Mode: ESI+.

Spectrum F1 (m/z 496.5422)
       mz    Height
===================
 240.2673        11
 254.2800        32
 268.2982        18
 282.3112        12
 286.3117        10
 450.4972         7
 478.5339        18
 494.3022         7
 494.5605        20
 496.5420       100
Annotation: Ion formula probably C33H70NO+. Retention time: 11.8 min.

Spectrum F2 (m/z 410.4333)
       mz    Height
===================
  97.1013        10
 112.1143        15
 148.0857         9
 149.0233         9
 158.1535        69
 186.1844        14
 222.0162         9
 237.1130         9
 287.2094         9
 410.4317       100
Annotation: Ion formula probably C27H56NO+. Retention time: 12.0 min.

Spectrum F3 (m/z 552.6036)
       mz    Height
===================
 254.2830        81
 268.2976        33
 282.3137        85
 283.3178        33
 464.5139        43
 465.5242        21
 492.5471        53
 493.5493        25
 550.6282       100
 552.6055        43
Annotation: No formula scored well. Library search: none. Retention time: 12.1 min.

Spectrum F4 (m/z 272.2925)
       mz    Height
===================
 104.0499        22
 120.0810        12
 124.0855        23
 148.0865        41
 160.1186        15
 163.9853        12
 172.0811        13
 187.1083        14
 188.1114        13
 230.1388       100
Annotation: No formula scored well. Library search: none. Retention time: 12.1 min.

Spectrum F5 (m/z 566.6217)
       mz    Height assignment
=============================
 254.2849        15 C17H36N+
 268.2988        14 C18H38N+
 282.2824        14
 282.3139       100 C19H40N+
 283.3140        23
 284.2928        16 C18H38NO+
 510.5617        24 C34H72NO+ (loss of C4H8)
 520.5767        26 C36H74N+ (loss of C2H6O)
 521.5826        21
 566.6179        18 C38H80NO+ precursor
Annotation: Ion formula probably C38H80NO+. (p = 0.57). Retention time: 12.1 min.

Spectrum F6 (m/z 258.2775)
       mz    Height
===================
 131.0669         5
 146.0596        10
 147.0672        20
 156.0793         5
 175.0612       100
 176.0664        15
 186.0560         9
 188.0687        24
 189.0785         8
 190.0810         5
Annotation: Ion formula probably C16H36NO+. This scan alone may not settle the call. Some main peaks are unassigned, so the spectrum may be mixed. Retention time: 12.1 min.

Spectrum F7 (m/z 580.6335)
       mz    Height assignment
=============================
 254.2810        74
 255.2854        22
 282.3145       100 C19H40N+
 283.3182        20
 298.3036        17
 492.5490        28 C34H70N+ (loss of C5H12O)
 493.5550        23
 520.5763        42 C36H74N+ (loss of C3H8O)
 536.5707        25 C36H74NO+ (loss of C3H8)
 578.5693        20
Annotation: Ion formula probably C39H82NO+. This scan alone may not settle the call. (p = 0.80). Retention time: 12.2 min.

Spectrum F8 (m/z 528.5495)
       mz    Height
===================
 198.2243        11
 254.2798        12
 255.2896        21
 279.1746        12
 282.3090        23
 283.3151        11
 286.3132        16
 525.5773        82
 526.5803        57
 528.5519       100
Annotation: No formula scored well. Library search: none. Retention time: 12.2 min.

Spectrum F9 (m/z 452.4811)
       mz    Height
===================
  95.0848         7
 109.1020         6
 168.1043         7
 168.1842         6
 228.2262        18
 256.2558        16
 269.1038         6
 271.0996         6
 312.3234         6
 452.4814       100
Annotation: Ion formula probably C30H62NO+. This scan alone may not settle the call. Retention time: 12.4 min.

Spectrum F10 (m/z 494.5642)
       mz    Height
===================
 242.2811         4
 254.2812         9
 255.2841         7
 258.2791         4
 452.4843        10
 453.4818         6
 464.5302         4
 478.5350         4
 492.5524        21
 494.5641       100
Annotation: Ion formula probably C34H72N+. Retention time: 12.5 min.

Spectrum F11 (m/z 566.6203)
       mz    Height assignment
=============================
 268.2969        15
 282.2757        16
 282.3153       100 C19H40N+
 283.3176        19
 478.5266        14
 510.5578        26 C34H72NO+ (loss of C4H8)
 520.5789        40 C36H74N+ (loss of C2H6O)
 521.5844        28
 564.6006        15
 566.6130        19
Annotation: Ion formula probably C38H80NO+. (p = 0.87). Retention time: 12.6 min.

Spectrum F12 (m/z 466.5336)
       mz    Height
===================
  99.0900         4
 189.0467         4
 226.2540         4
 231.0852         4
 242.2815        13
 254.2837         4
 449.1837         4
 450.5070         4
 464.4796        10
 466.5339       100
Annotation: Ion formula probably C32H68N+. Retention time: 12.6 min.

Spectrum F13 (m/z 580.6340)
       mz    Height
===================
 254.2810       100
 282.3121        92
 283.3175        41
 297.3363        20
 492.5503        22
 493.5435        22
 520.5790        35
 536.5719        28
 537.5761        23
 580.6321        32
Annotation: Ion formula probably C39H82NO+. This scan alone may not settle the call. Some main peaks are unassigned, so the spectrum may be mixed. Retention time: 12.6 min.

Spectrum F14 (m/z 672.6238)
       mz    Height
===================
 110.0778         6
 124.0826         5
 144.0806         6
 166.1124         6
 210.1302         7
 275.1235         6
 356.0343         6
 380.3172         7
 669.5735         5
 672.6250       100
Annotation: The ion is C42H83NNaO3+. Another ion of the same compound would help confirm this. Retention time: 12.7 min.

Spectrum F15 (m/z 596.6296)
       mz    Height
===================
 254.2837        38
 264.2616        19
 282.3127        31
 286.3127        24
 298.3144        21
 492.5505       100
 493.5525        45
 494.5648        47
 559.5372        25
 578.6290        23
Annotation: Ion formula probably C39H82NO2+. Retention time: 12.7 min.

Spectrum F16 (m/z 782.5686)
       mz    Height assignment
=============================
 146.9820        30
 184.0719       100
 260.1617        76 C16H22NO2+
 261.1672        15
 511.5678        12
 522.5588        13 C35H72NO+
 723.4915        20 C41H72O8P+ (loss of C3H9N)
 724.5076        15
 780.7997        13
 782.5680        50 C44H81NO8P+ precursor
Annotation: Tentatively the lipid PC 36:4 (C44H80NO8P, [M+H]+). This scan alone may not settle the call. (p = 0.69). Retention time: 12.9 min.

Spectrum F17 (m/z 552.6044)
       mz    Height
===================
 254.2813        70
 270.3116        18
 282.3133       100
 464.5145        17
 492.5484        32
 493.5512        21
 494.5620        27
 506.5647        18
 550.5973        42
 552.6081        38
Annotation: Ion formula probably C37H78NO+. Retention time: 13.1 min.

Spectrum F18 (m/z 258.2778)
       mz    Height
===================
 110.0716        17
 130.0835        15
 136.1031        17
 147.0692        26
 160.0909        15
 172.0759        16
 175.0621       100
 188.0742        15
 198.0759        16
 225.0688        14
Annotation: Ion formula probably C16H36NO+. Some main peaks are unassigned, so the spectrum may be mixed. Retention time: 13.2 min.

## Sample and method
MS platform: maXis
Study design: Sputum from cystic fibrosis patients was cultured at different pH values (5 to 8.5) to see how pH changes the sputum metabolome. Each patient sample is compared across the pH series, with uncultured sputum and a control series (Con) also included.
Run details: run type: blank
Study: WinCF pH Experiment Dec 2015
Keywords: Cystic Fibrosis
Repository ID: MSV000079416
